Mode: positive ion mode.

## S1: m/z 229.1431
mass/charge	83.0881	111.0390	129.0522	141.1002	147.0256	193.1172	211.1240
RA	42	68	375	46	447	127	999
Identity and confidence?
The ion is C12H21O4+. This scan alone may not settle the call. Much of the strong signal is not assigned to this ion. Elutes at 7.8 min.

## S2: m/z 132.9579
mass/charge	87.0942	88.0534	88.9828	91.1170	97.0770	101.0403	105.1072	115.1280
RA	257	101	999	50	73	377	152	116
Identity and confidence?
Likely inorganic or metal-containing ion. This scan alone may not settle the call. Confidence 0.72. Elutes at 7.8 min.

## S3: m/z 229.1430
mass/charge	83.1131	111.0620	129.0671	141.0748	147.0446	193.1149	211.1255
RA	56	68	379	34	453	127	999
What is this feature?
Ion formula probably C12H21O4+. This scan alone may not settle the call. Much of the strong signal is not assigned to this ion. Elutes at 7.8 min.

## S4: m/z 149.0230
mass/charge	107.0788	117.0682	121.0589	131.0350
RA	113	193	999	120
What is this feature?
Ion formula probably C8H5O3+. This scan alone may not settle the call. Much of the strong signal is not assigned to this ion. Elutes at 7.8 min.

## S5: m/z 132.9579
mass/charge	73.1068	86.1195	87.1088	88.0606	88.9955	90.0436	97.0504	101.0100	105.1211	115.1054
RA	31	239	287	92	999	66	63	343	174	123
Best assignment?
Likely inorganic or metal-containing ion. This scan alone may not settle the call. Confidence 0.68. Elutes at 7.8 min.

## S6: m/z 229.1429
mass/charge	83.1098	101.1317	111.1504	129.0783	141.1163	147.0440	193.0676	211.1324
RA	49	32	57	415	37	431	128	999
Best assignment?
Ion formula probably C12H21O4+. This scan alone may not settle the call. Confidence 0.85. Elutes at 7.8 min.
Peak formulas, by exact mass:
m/z 211.1324 C12H19O3+ loss of H2O

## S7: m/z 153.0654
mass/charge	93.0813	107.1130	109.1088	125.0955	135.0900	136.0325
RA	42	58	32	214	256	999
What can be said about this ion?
Ion formula probably C7H9N2O2+. This scan alone may not settle the call. Much of the strong signal is not assigned to this ion. Elutes at 7.8 min.

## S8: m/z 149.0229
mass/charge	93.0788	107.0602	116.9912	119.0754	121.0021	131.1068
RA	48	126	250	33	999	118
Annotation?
Ion formula probably C8H5O3+. This scan alone may not settle the call. Much of the strong signal is not assigned to this ion. Elutes at 7.9 min.

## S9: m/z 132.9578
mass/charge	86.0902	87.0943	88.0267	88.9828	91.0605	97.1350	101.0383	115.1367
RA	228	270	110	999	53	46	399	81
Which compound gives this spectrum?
Likely inorganic or metal-containing ion. This scan alone may not settle the call. Confidence 0.71. Elutes at 7.9 min.

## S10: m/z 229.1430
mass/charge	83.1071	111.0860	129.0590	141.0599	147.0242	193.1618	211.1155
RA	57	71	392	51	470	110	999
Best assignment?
Ion formula probably C12H21O4+. This scan alone may not settle the call. Much of the strong signal is not assigned to this ion. Elutes at 7.9 min.

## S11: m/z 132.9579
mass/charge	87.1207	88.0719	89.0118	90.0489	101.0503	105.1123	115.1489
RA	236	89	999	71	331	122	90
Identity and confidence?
Likely inorganic or metal-containing ion. This scan alone may not settle the call. Confidence 0.69. Elutes at 7.9 min.

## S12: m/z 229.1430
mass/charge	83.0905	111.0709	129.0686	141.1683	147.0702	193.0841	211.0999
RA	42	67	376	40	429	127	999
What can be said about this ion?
Ion formula probably C12H21O4+. This scan alone may not settle the call. Much of the strong signal is not assigned to this ion. Elutes at 7.9 min.

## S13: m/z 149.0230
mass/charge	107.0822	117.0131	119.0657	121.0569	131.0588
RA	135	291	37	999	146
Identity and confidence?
Ion formula probably C8H5O3+. This scan alone may not settle the call. Much of the strong signal is not assigned to this ion. Elutes at 7.9 min.

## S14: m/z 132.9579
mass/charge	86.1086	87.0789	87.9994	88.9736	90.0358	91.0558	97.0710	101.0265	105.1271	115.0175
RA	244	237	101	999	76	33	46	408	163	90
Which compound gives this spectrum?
Likely inorganic or metal-containing ion. This scan alone may not settle the call. Confidence 0.71. Elutes at 7.9 min.

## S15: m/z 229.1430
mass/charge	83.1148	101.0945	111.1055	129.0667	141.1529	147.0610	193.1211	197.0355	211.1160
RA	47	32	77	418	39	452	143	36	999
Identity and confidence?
Ion formula probably C12H21O4+. This scan alone may not settle the call. Much of the strong signal is not assigned to this ion. Elutes at 7.9 min.

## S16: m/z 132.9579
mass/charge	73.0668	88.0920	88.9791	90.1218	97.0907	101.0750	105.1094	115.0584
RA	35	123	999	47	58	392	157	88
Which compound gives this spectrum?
Likely inorganic or metal-containing ion. This scan alone may not settle the call. Confidence 0.69. Elutes at 7.9 min.

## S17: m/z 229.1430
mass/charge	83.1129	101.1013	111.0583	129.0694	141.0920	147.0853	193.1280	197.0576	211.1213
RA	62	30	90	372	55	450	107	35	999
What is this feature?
Ion formula probably C12H21O4+. This scan alone may not settle the call. Much of the strong signal is not assigned to this ion. Elutes at 7.9 min.

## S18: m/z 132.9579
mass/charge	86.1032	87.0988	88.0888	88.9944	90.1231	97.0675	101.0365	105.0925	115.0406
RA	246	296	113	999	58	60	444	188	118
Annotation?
Likely inorganic or metal-containing ion. This scan alone may not settle the call. Confidence 0.67. Elutes at 7.9 min.

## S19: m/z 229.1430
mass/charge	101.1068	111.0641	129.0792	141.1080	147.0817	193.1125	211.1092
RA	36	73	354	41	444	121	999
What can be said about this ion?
Ion formula probably C12H21O4+. This scan alone may not settle the call. Much of the strong signal is not assigned to this ion. Elutes at 7.9 min.

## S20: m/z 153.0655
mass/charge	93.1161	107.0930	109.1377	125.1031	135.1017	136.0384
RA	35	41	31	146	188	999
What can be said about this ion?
Tentatively N1-Methyl-4-pyridone-3-carboxamide, Cn1ccc(=O)c(C(N)=O)c1 or a related isomer (C7H8N2O2, [M+H]+). Confidence 0.61. Elutes at 7.9 min.
Peak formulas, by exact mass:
m/z 136.0384 C7H6NO2+ loss of NH3
Structure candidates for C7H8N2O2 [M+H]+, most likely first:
N1-Methyl-4-pyridone-3-carboxamide, Cn1ccc(=O)c(C(N)=O)c1 (0.44)
not listed (0.56)

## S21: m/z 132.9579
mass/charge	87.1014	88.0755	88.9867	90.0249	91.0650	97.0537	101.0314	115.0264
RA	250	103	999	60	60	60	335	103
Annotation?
Likely inorganic or metal-containing ion. This scan alone may not settle the call. Confidence 0.68. Elutes at 7.9 min.

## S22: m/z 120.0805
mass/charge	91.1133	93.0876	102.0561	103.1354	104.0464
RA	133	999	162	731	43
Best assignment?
Ion formula probably C8H10N+. This scan alone may not settle the call. Much of the strong signal is not assigned to this ion. Elutes at 8.0 min.

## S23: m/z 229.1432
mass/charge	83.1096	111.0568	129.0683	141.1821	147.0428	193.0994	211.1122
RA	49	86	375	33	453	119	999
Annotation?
Ion formula probably C12H21O4+. This scan alone may not settle the call. Much of the strong signal is not assigned to this ion. Elutes at 8.0 min.

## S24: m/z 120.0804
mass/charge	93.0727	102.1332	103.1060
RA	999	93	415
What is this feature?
Ion formula probably C8H10N+. This scan alone may not settle the call. Much of the strong signal is not assigned to this ion. Elutes at 8.0 min.

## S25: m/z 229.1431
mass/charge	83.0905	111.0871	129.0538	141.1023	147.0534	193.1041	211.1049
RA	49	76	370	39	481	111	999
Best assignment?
Ion formula probably C12H21O4+. This scan alone may not settle the call. Much of the strong signal is not assigned to this ion. Elutes at 8.0 min.

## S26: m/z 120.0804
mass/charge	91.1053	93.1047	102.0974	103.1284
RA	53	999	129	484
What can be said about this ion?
Ion formula probably C8H10N+. This scan alone may not settle the call. Much of the strong signal is not assigned to this ion. Elutes at 8.0 min.

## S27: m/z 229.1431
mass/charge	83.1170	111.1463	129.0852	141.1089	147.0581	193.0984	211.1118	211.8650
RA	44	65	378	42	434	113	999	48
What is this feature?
Ion formula probably C12H21O4+. This scan alone may not settle the call. Much of the strong signal is not assigned to this ion. Elutes at 8.0 min.

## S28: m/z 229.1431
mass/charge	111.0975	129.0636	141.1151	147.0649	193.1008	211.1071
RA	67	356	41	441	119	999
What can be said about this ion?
Ion formula probably C12H21O4+. This scan alone may not settle the call. Much of the strong signal is not assigned to this ion. Elutes at 8.0 min.

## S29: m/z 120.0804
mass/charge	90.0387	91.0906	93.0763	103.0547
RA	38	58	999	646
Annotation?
The ion is C8H10N+. This scan alone may not settle the call. Much of the strong signal is not assigned to this ion. Elutes at 8.0 min.

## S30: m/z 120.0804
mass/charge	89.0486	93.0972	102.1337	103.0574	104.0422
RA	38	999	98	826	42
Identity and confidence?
Ion formula probably C8H10N+. This scan alone may not settle the call. Much of the strong signal is not assigned to this ion. Elutes at 8.0 min.

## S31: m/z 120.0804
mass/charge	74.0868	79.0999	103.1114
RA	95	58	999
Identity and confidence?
Ion formula probably C8H10N+. This scan alone may not settle the call. Much of the strong signal is not assigned to this ion. Elutes at 8.1 min.

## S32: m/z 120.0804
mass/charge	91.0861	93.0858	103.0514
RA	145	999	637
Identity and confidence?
Ion formula probably C8H10N+. This scan alone may not settle the call. Much of the strong signal is not assigned to this ion. Elutes at 8.2 min.

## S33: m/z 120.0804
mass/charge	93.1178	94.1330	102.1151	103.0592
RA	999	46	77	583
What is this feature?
Ion formula probably C8H10N+. This scan alone may not settle the call. Much of the strong signal is not assigned to this ion. Elutes at 8.2 min.

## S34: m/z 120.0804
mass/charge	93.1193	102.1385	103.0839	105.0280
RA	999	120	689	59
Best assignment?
Ion formula probably C8H10N+. This scan alone may not settle the call. Much of the strong signal is not assigned to this ion. Elutes at 8.3 min.

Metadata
Species: Homo sapiens
Instrument: LTQ Orbitrap Velos (Thermo Scientific)
Sample: material: maternal plasma
Dataset: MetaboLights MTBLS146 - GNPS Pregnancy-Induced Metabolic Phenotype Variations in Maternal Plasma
Tags: Homo sapiens
Repository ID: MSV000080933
